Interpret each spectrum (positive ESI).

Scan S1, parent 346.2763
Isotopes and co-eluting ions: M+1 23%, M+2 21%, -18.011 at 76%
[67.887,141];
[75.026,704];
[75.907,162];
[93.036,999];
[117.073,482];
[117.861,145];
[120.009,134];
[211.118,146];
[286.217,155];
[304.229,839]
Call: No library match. Tentative formulas, best first: C19H40NO2S+ 0.22. Losses from the precursor: C3H6 to 304.229. RT 14.9 min. Energy setting: 35.

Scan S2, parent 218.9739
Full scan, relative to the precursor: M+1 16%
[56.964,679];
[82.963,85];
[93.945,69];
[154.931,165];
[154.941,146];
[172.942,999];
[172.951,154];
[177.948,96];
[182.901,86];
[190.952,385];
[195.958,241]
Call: Reads as inorganic or metal-containing ion. RT 14.9 min. Energy setting: 35.

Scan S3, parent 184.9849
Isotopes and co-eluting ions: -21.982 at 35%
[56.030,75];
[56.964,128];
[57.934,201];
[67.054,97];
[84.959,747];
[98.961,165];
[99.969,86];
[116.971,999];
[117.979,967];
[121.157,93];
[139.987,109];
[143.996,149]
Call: Reads as inorganic or metal-containing ion. RT 14.9 min. Energy setting: 35.

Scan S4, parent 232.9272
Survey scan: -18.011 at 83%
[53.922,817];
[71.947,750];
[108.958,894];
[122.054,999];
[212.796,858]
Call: Reads as inorganic or metal-containing ion. RT 14.9 min. Energy setting: 35.

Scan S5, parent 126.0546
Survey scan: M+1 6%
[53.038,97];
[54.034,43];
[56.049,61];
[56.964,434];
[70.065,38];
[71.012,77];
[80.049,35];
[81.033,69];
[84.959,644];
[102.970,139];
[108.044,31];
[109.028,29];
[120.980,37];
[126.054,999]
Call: The ion is C6H8NO2+. Much of the strong signal is not assigned to this ion. RT 15.0 min. Energy setting: 35.

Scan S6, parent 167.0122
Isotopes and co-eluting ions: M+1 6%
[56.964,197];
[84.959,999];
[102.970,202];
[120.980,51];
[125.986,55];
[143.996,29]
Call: Reads as inorganic or metal-containing ion. RT 15.0 min. Energy setting: 35.

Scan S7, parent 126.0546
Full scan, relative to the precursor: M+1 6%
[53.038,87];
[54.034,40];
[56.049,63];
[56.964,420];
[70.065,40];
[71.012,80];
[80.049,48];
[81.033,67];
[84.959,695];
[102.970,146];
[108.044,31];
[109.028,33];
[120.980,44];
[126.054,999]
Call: The ion is C6H8NO2+. Much of the strong signal is not assigned to this ion. RT 14.9 min. Energy setting: 35.

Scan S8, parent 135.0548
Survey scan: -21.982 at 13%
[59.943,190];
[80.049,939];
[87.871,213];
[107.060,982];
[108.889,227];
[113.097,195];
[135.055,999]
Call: Likely formula C7H6N2O ([M+H]+, ion C7H7N2O+). RT 14.9 min. Energy setting: 35.
Candidates for C7H6N2O [M+H]+, with the chance of each: 3-(5-methyl-1H-imidazol-4-yl)prop-2-ynal, Cc1[nH]cnc1C#CC=O (0.10) | 4H-pyrrolo[1,2-a]pyrazin-3-one, O=C1Cn2cccc2C=N1 (0.05) | 3-(1-methylimidazol-4-yl)prop-2-ynal, Cn1cnc(C#CC=O)c1 (0.04) | something else (0.81)
Peak assignments: 80.049 C5H6N+ (loss of C2HNO) | 107.060 C6H7N2+ (loss of CO) | 135.055 precursor

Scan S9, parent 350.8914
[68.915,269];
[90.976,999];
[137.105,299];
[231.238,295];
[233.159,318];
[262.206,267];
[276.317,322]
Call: Reads as inorganic or metal-containing ion. A better scan would help confirm this. RT 14.9 min. Energy setting: 35.

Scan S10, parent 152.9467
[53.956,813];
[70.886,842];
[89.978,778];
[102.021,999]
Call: Reads as inorganic or metal-containing ion. RT 15.0 min. Energy setting: 35.

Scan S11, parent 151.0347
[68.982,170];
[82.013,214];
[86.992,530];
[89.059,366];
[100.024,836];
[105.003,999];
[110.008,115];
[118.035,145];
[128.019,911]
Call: Likely magnesium adduct ion: MgC5H7N2O2+. The spectrum may be mixed. RT 14.9 min. Energy setting: 35.

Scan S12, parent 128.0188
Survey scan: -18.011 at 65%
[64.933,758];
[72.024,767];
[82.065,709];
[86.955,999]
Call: Reads as inorganic or metal-containing ion. A better scan would help confirm this. RT 14.9 min. Energy setting: 35.

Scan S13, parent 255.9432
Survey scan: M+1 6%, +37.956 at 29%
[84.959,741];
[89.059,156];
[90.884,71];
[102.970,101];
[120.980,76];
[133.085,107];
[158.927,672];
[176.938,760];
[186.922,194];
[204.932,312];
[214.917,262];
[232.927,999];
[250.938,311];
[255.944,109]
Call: Reads as inorganic or metal-containing ion. RT 14.9 min. Energy setting: 35.

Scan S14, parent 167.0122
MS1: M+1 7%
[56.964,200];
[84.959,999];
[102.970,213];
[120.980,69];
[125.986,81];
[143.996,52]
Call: Reads as inorganic or metal-containing ion. RT 14.9 min. Energy setting: 35.

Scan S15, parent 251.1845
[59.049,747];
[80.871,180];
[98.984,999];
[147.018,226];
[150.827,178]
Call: The ion is C12H27O5+. A better scan would help confirm this. Much of the strong signal is not assigned to this ion. The spectrum may be mixed. RT 15.0 min. Energy setting: 35.

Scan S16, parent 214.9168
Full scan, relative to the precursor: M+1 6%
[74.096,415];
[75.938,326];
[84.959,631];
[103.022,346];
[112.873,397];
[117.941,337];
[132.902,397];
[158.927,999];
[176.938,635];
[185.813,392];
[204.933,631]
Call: Reads as inorganic or metal-containing ion. RT 14.9 min. Energy setting: 35.

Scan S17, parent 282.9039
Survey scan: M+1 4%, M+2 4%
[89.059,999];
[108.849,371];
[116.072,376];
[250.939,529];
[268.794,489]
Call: Reads as inorganic or metal-containing ion. A better scan would help confirm this. RT 14.9 min. Energy setting: 35.

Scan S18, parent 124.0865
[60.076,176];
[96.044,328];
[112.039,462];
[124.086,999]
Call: The ion is C6H10N3+. A better scan would help confirm this. The spectrum may be mixed. RT 15.0 min. Energy setting: 35.

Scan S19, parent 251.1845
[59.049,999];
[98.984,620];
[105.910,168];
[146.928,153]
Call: [M+H]+ of C12H26O5; best candidate, uncertain: Tetrapropylene glycol, CC(O)COC(C)COC(C)COC(C)CO. A better scan would help confirm this. The spectrum may be mixed. RT 14.9 min. Energy setting: 35.
Candidates for C12H26O5 [M+H]+, with the chance of each: Tetrapropylene glycol, CC(O)COC(C)COC(C)COC(C)CO (0.51) | CC(O)COC(C)COCC(C)OCC(C)O (0.09) | CCC(O)OC(C)COCC(C)OC(O)CC (0.05) | something else (0.35)
Peak assignments: 59.049 C3H7O+

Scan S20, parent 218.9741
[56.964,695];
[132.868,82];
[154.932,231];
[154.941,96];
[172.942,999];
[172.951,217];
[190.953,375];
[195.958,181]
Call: Reads as inorganic or metal-containing ion. RT 14.9 min. Energy setting: 35.

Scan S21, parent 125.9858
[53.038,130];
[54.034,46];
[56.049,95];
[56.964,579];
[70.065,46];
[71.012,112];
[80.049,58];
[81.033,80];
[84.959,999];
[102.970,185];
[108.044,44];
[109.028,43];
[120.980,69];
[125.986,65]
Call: Likely calcium adduct ion: CaC3H4NO2+. The spectrum may be mixed. RT 14.9 min. Energy setting: 35.

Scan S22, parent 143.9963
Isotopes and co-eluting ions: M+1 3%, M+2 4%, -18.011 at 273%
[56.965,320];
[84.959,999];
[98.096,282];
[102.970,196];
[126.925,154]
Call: Reads as inorganic or metal-containing ion. RT 15.0 min. Energy setting: 35.

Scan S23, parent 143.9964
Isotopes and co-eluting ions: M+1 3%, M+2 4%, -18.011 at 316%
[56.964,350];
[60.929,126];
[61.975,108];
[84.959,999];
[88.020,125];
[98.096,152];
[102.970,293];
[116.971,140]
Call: Reads as inorganic or metal-containing ion. A better scan would help confirm this. RT 14.9 min. Energy setting: 35.

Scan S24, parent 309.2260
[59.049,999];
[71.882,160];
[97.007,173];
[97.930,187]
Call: Tentatively PPG (5), CC(O)COC(C)COC(C)COC(C)COC(C)CO or a related isomer (C15H32O6, [M+H]+). RT 14.9 min. Energy setting: 35.
Candidates for C15H32O6 [M+H]+, with the chance of each: PPG (5), CC(O)COC(C)COC(C)COC(C)COC(C)CO (0.47) | something else (0.53)
Peak assignments: 59.049 C3H7O+

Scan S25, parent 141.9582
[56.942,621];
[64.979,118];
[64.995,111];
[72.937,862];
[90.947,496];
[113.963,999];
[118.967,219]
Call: Reads as inorganic or metal-containing ion. RT 14.9 min. Energy setting: 35.

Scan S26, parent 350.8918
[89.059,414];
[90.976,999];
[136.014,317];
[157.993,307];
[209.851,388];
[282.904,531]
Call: Reads as inorganic or metal-containing ion. A better scan would help confirm this. RT 14.9 min. Energy setting: 35.

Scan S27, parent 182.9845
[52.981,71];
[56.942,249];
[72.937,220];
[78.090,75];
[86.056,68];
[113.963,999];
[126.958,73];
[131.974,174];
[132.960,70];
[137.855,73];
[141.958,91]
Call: Reads as inorganic or metal-containing ion. RT 14.9 min. Energy setting: 35.

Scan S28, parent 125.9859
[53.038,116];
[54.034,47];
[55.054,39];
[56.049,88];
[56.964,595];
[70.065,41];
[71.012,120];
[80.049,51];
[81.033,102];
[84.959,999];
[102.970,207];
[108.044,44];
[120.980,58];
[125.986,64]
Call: Likely calcium adduct ion: CaC3H4NO2+. The spectrum may be mixed. RT 14.9 min. Energy setting: 35.

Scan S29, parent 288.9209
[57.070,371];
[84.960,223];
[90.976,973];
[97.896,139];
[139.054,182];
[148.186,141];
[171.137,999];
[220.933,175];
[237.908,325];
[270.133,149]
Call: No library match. Formula: undetermined. RT 14.9 min. Energy setting: 35.

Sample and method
Organism: Homo sapiens
Instrument: Obitrap ID-X Tribrid
Study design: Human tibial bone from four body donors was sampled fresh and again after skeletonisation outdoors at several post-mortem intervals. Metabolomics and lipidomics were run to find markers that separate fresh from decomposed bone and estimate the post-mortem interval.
Sample: material: tibial bone; decomposition stage: Fresh; method: HILIC, positive ESI, metabolomics; time: 2-10 days (fresh, pre-placement); clinical group: deceased body donor
Study: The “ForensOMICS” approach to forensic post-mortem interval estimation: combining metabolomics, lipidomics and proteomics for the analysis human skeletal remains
